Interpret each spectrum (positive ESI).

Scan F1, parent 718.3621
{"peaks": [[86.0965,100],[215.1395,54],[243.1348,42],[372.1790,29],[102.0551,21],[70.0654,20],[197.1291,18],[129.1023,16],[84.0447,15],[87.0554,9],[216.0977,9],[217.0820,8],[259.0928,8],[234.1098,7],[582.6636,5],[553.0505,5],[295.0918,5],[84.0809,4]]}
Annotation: Best ion formula, uncertain: C30H52N7O13+. Elutes at 138 s.
Peak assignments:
- 372.1790 C17H22N7O3+
- 259.0928 C10H15N2O6+
- 217.0820 C8H13N2O5+
- 216.0977 C8H14N3O4+
- 215.1395 C10H19N2O3+
- 197.1291 C10H17N2O2+
- 102.0551 C4H8NO2+
- 87.0554 C3H7N2O+
- 86.0965 C5H12N+
- 84.0809 C5H10N+
- 84.0447 C4H6NO+
- 70.0654 C4H8N+

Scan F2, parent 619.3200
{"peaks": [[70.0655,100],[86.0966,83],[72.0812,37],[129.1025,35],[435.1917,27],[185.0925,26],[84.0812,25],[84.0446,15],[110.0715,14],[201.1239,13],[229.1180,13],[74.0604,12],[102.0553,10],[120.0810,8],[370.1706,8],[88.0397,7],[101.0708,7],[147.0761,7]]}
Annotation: Ion C25H47N8O8S+, likely [M+H]+ of C25H46N8O8S; structure open. This scan alone may not settle the call. Elutes at 138 s.
Peak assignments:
- 435.1917 C17H31N4O7S+
- 229.1180 C10H17N2O4+
- 201.1239 C9H17N2O3+
- 147.0761 C5H11N2O3+
- 120.0810 C8H10N+
- 110.0715 C5H8N3+
- 102.0553 C4H8NO2+
- 101.0708 C4H9N2O+
- 88.0397 C3H6NO2+
- 86.0966 C5H12N+
- 84.0812 C5H10N+
- 84.0446 C4H6NO+
- 74.0604 C3H8NO+
- 72.0812 C4H10N+
- 70.0655 C4H8N+

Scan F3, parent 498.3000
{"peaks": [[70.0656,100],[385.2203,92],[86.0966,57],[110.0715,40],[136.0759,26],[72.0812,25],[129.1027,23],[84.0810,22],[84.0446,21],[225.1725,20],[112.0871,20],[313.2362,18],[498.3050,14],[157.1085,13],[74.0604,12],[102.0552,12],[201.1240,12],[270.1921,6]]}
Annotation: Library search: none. Candidate ion formulas, none certain: C25H44N3O5S+, score 0.36. Small ions: 157.1085 C6H13N4O+, 136.0759 C8H10NO+, 112.0871 C5H10N3+, 110.0715 C5H8N3+, 102.0552 C4H8NO2+, 86.0966 C5H12N+, 84.0810 C5H10N+, 84.0446 C4H6NO+, 74.0604 C3H8NO+, 72.0812 C4H10N+, 70.0656 C4H8N+. Often a marker: 136.0759 (tyrosine immonium), 110.0715 (histidine immonium), 86.0966 (leucine or isoleucine immonium); isomers are possible. Elutes at 142 s.

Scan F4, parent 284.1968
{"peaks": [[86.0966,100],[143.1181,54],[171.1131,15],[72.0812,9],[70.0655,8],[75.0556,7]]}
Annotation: Best ion formula, uncertain: C14H26N3O3+. This ion alone may not settle the call. Elutes at 142 s.
Peak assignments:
- 171.1131 C8H15N2O2+
- 143.1181 C7H15N2O+
- 86.0966 C5H12N+
- 75.0556 C2H7N2O+
- 72.0812 C4H10N+
- 70.0655 C4H8N+

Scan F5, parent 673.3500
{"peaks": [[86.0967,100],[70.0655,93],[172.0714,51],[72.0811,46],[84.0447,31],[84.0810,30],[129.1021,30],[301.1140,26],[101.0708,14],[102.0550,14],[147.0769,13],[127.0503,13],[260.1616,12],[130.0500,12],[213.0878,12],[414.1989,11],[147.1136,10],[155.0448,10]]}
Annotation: Best ion formula, uncertain: C28H49N8O11+. This scan alone may not settle the call. Elutes at 142 s.
Peak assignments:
- 172.0714 C6H10N3O3+
- 155.0448 C6H7N2O3+
- 147.1136 C6H15N2O2+
- 147.0769 C5H11N2O3+
- 130.0500 C5H8NO3+
- 127.0503 C5H7N2O2+
- 102.0550 C4H8NO2+
- 101.0708 C4H9N2O+
- 86.0967 C5H12N+
- 84.0810 C5H10N+
- 84.0447 C4H6NO+
- 72.0811 C4H10N+
- 70.0655 C4H8N+

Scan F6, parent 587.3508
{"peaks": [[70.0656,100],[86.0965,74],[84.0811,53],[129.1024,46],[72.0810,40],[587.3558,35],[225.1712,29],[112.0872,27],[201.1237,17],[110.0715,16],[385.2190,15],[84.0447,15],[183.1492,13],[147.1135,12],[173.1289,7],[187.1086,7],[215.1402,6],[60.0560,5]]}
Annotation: Ion C25H47N8O8+, likely [M+H]+ of C25H46N8O8; structure open. Elutes at 143 s.
Peak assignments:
- 587.3558 precursor
- 385.2190 C16H29N6O5+
- 225.1712 C11H21N4O+
- 215.1402 C10H19N2O3+
- 201.1237 C9H17N2O3+
- 187.1086 C8H15N2O3+
- 183.1492 C10H19N2O+
- 173.1289 C8H17N2O2+
- 147.1135 C6H15N2O2+
- 112.0872 C5H10N3+
- 110.0715 C5H8N3+
- 86.0965 C5H12N+
- 84.0811 C5H10N+
- 84.0447 C4H6NO+
- 72.0810 C4H10N+
- 70.0656 C4H8N+

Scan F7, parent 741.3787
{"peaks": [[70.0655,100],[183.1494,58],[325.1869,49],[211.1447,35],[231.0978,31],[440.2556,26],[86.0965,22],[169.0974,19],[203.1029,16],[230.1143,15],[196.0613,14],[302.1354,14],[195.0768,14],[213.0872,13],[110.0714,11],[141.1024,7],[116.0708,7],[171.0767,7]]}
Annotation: Ion C32H53N8O12+, likely [M+H]+ of C32H52N8O12; structure open. Elutes at 145 s.
Candidates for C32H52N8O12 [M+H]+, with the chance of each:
- CC(C)CC(NC(=O)C1CCCN1C(=O)C(C)NC(=O)C(CCC(=O)O)NC(=O)C(N)C(C)O)C(=O)NC(CC(N)=O)C(=O)N1CCCC1C(=O)O (in silico) 0.12
- something else 0.88
Peak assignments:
- 440.2556 C25H34N3O4+
- 231.0978 C9H15N2O5+
- 213.0872 C9H13N2O4+
- 211.1447 C11H19N2O2+
- 203.1029 C8H15N2O4+
- 195.0768 C9H11N2O3+
- 183.1494 C10H19N2O+
- 171.0767 C7H11N2O3+
- 169.0974 C8H13N2O2+
- 141.1024 C7H13N2O+
- 116.0708 C5H10NO2+
- 110.0714 C5H8N3+
- 86.0965 C5H12N+
- 70.0655 C4H8N+

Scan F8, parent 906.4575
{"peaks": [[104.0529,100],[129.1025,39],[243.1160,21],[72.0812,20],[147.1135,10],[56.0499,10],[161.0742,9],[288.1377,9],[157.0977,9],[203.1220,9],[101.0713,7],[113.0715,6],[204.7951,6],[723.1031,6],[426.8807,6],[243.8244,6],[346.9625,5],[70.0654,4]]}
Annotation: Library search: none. No formula scored well. Small ions: 157.0977 C7H13N2O2+, 113.0715 C5H9N2O+, 101.0713 C4H9N2O+, 72.0812 C4H10N+, 56.0499 C3H6N+. Elutes at 145 s.

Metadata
Species: Mus musculus
Instrument: Q Exactive
Material: ileum
Extract: methanol-water (1:1)
Method: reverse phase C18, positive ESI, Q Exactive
Study: ABX 3D Mouse Plates 1-16
